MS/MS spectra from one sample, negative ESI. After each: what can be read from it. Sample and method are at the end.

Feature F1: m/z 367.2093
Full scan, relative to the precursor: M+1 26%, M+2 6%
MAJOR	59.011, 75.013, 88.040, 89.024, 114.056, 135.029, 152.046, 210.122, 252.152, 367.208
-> Tentative composition C16H27N6O4-. RT 5.6 min.
Peak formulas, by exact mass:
367.208: C16H27N6O4- (precursor)
210.122: C5H16N5O4- loss of C11H11N
152.046: C6H6N3O2-
114.056: C5H8NO2-
89.024: C3H5O3-
88.040: C3H6NO2-
Structure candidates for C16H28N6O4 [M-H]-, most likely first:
44% H-arg-pro-pro-oh sulfate salt, NC(N)=NCCCC(N)C(=O)N1CCCC1C(=O)N1CCCC1C(=O)O
6% Pro-Arg-Pro, N=C(N)NCCCC(NC(=O)C1CCCN1)C(=O)N1CCCC1C(=O)O
50% other

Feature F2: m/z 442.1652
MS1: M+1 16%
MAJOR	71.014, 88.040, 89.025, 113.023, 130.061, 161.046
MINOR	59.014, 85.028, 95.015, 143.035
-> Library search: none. Ranked ion formulas (unconfirmed): C19H28N3O7S-, score 0.13. Fragments with one fitting formula: 88.040 C3H6NO2-, 71.014 C3H3O2-, 59.014 C2H3O2-. RT 5.6 min.

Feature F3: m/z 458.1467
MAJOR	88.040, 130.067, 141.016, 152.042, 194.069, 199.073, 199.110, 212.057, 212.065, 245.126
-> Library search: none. No confident formula. Fragments with one fitting formula: 88.040 C3H6NO2-. RT 5.6 min.

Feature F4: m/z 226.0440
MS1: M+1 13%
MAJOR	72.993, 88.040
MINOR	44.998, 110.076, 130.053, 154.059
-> [M+CF3COO]- of C4H7N3O; best candidate, uncertain: Creatinine, CN1CC(=O)NC1=N. Another ion of the same compound would help confirm this. RT 5.6 min.
Peak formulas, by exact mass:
88.040: C3H6NO2- loss of C3HF3N2O
72.993: C2HO3- loss of C4H6F3N3

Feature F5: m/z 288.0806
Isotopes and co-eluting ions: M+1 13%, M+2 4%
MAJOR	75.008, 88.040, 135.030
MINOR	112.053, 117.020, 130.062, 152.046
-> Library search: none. Ranked ion formulas (unconfirmed): C10H14N3O7-, score 0.23. Fragments with one fitting formula: 88.040 C3H6NO2-, 75.008 C2H3O3-. RT 5.6 min.

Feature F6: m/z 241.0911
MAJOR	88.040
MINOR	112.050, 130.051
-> Tentative composition C8H17O8-. Another ion of the same compound would help confirm this. Some main peaks are unassigned, so the spectrum may be mixed. RT 5.6 min.

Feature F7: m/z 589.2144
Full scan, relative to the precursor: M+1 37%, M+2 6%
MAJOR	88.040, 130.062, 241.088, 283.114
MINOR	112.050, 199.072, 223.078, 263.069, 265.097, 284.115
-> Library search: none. Ranked ion formulas (unconfirmed): C27H33N4O11-, score 0.12. Fragments with one fitting formula: 88.040 C3H6NO2-. RT 5.6 min.

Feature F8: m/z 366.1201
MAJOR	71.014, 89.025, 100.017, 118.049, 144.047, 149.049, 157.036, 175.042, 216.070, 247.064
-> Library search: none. No confident formula. Fragments with one fitting formula: 118.049 C4H8NO3-, 71.014 C3H3O2-. RT 5.7 min.

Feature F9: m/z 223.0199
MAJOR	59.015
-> Reads as salt cluster ion (C6H9O6Na2-). RT 5.7 min.

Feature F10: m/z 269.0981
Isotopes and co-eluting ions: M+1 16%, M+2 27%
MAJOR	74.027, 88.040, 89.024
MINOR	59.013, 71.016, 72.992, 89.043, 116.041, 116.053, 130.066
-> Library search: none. No confident formula. Fragments with one fitting formula: 89.024 C3H5O3-, 88.040 C3H6NO2-, 71.016 C3H3O2-, 59.013 C2H3O2-. Commonly read as 89.024 (lactate), though other structures fit. RT 5.6 min.

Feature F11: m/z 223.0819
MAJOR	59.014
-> Ion formula C8H15O7-; adduct and structure open. This scan alone may not settle the call. RT 5.6 min.
Peak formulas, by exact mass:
59.014: C2H3O2- loss of C6H12O5
Structure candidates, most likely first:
17% Rhamnose, CC1OC(O)C(O)C(O)C1O as [M+CH3COO]-
4% Mannitol 1-acetate, CC(=O)OCC(O)C(O)C(O)C(O)CO as [M-H]-
79% other

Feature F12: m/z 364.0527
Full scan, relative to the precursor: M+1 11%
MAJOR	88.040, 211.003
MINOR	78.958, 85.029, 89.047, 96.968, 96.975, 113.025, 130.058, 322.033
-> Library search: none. Ranked ion formulas (unconfirmed): C16H15ClN3O3S-, score 0.16. Fragments with one fitting formula: 113.025 C5H5O3-, 88.040 C3H6NO2-. RT 5.6 min.

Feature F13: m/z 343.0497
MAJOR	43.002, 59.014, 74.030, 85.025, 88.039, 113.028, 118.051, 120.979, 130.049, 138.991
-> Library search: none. No confident formula. Fragments with one fitting formula: 88.039 C3H6NO2-, 59.014 C2H3O2-. RT 5.6 min.

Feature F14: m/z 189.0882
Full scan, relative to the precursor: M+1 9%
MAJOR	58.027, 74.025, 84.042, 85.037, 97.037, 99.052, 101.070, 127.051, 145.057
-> Ion C7H13N2O4-, likely [M-H]- of C7H14N2O4; structure open. RT 5.7 min.

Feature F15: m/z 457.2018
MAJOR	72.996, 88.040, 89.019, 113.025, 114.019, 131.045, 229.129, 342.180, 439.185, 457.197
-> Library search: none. No confident formula. Fragments with one fitting formula: 114.019 C4H4NO3-, 113.025 C5H5O3-, 88.040 C3H6NO2-. RT 5.6 min.

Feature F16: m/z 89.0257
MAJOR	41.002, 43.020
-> Ion formula C3H5O3-; adduct and structure open. The spectrum may be mixed. RT 5.7 min.
Peak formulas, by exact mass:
43.020: C2H3O- loss of CH2O2
41.002: C2HO- loss of CH4O2

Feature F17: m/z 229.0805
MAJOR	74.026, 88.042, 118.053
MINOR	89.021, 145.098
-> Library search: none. Ranked ion formulas (unconfirmed): C9H13N2O5-, score 0.25. Fragments with one fitting formula: 88.042 C3H6NO2-, 74.026 C2H4NO2-. Commonly read as 74.026 (glycinate), though other structures fit. RT 5.7 min.

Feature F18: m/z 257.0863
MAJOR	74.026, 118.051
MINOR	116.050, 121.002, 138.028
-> Tentative composition C8H17O9-. Another ion of the same compound would help confirm this. Some main peaks are unassigned, so the spectrum may be mixed. RT 5.7 min.

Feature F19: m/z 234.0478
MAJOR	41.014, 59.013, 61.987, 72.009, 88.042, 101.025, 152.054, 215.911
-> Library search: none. No confident formula. Fragments with one fitting formula: 88.042 C3H6NO2-, 72.009 C2H2NO2-, 59.013 C2H3O2-. RT 5.6 min.

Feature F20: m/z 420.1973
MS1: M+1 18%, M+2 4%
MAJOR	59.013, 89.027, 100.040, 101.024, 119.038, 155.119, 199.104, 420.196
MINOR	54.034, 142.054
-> Tentative composition C17H30N3O9-. RT 5.6 min.
Peak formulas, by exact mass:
420.196: C17H30N3O9- (precursor)
155.119: C8H15N2O-
101.024: C4H5O3-
100.040: C4H6NO2-
59.013: C2H3O2-
54.034: C3H4N-
Structure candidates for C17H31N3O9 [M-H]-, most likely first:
6% CC(=O)NC1C(OC(C)C(NC(=O)C(N)C(C)C)C(=O)O)OC(CO)C(O)C1O (in silico)
4% CC(=O)NC1C(OC(C)C(N)C(=O)NC(C(=O)O)C(C)C)OC(CO)C(O)C1O (in silico)
90% other

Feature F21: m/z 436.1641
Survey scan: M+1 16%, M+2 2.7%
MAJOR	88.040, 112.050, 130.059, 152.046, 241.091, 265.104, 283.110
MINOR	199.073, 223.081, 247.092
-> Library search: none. No confident formula. Fragments with one fitting formula: 112.050 C4H6N3O-, 88.040 C3H6NO2-. RT 5.6 min.

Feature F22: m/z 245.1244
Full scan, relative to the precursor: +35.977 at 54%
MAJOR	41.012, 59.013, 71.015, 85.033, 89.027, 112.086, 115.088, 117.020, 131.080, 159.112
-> Ion C9H17N4O4-, likely [M-H]- of C9H18N4O4; structure open. Likely class: Carboxylic acids and derivatives. This scan alone may not settle the call. RT 5.6 min.
Peak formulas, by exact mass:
115.088: C5H11N2O- loss of C4H6N2O3
71.015: C3H3O2- loss of C6H14N4O2
59.013: C2H3O2- loss of C7H14N4O2

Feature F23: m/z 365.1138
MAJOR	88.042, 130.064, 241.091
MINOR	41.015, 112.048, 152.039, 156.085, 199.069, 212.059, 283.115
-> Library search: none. Ranked ion formulas (unconfirmed): C12H21N4O7S-, score 0.08. Fragments with one fitting formula: 88.042 C3H6NO2-. RT 5.6 min.

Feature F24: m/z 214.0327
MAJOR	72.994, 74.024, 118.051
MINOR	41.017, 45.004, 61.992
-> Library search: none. Ranked ion formulas (unconfirmed): C6H7F3NO4-, score 0.15. Fragments with one fitting formula: 74.024 C2H4NO2-, 72.994 C2HO3-. Commonly read as 74.024 (glycinate), though other structures fit. RT 5.7 min.

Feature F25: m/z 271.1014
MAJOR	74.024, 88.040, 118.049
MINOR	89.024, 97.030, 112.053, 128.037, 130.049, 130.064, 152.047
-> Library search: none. No confident formula. Fragments with one fitting formula: 118.049 C4H8NO3-, 88.040 C3H6NO2-, 74.024 C2H4NO2-. Commonly read as 74.024 (glycinate), though other structures fit. RT 5.6 min.

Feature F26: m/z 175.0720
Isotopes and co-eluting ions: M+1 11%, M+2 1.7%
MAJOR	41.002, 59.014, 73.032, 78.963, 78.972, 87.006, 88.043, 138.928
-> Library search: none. No confident formula. Fragments with one fitting formula: 59.014 C2H3O2-, 41.002 C2HO-. RT 5.6 min.

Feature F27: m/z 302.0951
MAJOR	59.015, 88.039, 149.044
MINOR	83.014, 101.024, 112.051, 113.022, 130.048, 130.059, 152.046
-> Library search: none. No confident formula. Fragments with one fitting formula: 88.039 C3H6NO2-, 83.014 C4H3O2-, 59.015 C2H3O2-. RT 5.6 min.

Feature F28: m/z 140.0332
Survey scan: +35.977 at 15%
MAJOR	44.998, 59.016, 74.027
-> Ion formula C4H7NNaO3-; adduct and structure open. Another ion of the same compound would help confirm this. Some main peaks are unassigned, so the spectrum may be mixed. RT 5.7 min.

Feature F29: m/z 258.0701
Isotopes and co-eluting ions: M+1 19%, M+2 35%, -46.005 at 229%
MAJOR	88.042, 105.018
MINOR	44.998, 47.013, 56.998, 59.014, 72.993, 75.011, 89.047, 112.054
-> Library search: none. No confident formula. Fragments with one fitting formula: 105.018 C3H5O4-, 88.042 C3H6NO2-. RT 5.6 min.

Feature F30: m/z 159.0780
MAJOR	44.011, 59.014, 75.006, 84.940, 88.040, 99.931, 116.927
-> [M-H]- of C6H12N2O3; probably alanyl-L-alanine, CC(N)C(=O)NC(C)C(=O)O or a near isomer. Likely class: Carboxylic acids and derivatives. RT 5.6 min.
Peak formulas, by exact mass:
88.040: C3H6NO2- loss of C3H5NO
59.014: C2H3O2- loss of C4H8N2O
Structure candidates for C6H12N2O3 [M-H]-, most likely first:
83% alanyl-L-alanine, CC(N)C(=O)NC(C)C(=O)O
17% other

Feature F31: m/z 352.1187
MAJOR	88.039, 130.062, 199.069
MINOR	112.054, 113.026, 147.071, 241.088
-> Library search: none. Ranked ion formulas (unconfirmed): C12H22N3O7S-, score 0.14. Fragments with one fitting formula: 88.039 C3H6NO2-. RT 5.6 min.

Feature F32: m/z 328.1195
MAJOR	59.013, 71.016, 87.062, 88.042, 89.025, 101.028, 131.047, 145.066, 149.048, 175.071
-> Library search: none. No confident formula. Fragments with one fitting formula: 88.042 C3H6NO2-, 71.016 C3H3O2-, 59.013 C2H3O2-. RT 5.6 min.

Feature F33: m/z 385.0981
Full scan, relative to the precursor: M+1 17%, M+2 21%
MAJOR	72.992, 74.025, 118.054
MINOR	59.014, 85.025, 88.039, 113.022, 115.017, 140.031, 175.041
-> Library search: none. Ranked ion formulas (unconfirmed): C18H17N4O4S-, score 0.42; C14H17N4O9-, score 0.11. Fragments with one fitting formula: 74.025 C2H4NO2-, 72.992 C2HO3-. Commonly read as 74.025 (glycinate), though other structures fit. RT 5.7 min.

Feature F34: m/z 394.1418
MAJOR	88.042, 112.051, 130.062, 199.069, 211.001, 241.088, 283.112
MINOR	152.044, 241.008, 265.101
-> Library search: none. Ranked ion formulas (unconfirmed): C19H19F3N3O3-, score 0.15. Fragments with one fitting formula: 88.042 C3H6NO2-. RT 5.6 min.

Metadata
Organism or sample type: Homo sapiens
MS platform: ABI Sciex 6600 TripleTOF
Material: Cultured cells
Strain: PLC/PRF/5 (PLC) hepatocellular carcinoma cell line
Genotype: circLARP2 knockout
Sample: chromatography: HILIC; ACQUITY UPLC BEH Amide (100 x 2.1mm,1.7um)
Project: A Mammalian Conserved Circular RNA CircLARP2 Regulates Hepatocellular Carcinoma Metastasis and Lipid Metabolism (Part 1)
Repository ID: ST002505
